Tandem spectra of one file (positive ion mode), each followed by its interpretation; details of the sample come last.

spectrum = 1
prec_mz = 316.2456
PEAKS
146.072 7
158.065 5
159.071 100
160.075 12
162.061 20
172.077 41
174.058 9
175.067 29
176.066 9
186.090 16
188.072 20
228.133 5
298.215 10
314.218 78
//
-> Likely calcium adduct ion: CaC15H36N2O2+. (p = 0.79). Elutes at 312 s.

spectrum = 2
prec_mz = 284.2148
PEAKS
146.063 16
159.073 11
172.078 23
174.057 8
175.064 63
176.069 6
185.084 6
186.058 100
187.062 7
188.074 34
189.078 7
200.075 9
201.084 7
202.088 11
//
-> Likely calcium adduct ion: CaC14H32N2O+. (p = 0.84). Elutes at 281 s.

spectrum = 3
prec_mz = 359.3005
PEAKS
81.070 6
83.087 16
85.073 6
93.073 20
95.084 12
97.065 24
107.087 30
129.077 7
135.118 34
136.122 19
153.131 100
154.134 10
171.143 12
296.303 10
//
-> Tentative composition C24H39O2+. Some main peaks are unassigned, so the spectrum may be mixed. Elutes at 318 s.

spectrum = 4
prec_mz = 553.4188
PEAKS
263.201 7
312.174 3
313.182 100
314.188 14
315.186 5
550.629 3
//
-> Tentative composition C34H58NaO4+. This scan alone may not settle the call. Some main peaks are unassigned, so the spectrum may be mixed. Elutes at 457 s.

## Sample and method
Sample origin: Pseudomonas aeruginosa
Instrument: microTOF LC
This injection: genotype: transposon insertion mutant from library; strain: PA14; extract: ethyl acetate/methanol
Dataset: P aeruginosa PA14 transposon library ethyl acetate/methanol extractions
Tags: proteomics
